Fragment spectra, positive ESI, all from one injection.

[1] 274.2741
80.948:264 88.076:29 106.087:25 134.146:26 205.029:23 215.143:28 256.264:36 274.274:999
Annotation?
The ion is C16H36NO2+. It comes off at 20.4 min.

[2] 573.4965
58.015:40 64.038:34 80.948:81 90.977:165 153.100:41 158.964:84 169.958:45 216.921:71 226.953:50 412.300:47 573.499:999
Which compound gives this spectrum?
Tentative composition C34H66N2NaO3+. This ion alone may not settle the call. It comes off at 20.4 min.

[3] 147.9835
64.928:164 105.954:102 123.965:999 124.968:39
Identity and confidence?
Likely inorganic or metal-containing ion. It comes off at 20.4 min.

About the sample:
MS platform: Q-Exactive plus
Material: NIH standard mixture
Run type: standard
Method: MS1 resolution 35K, TOP4
Dose: concentration level 1
Study: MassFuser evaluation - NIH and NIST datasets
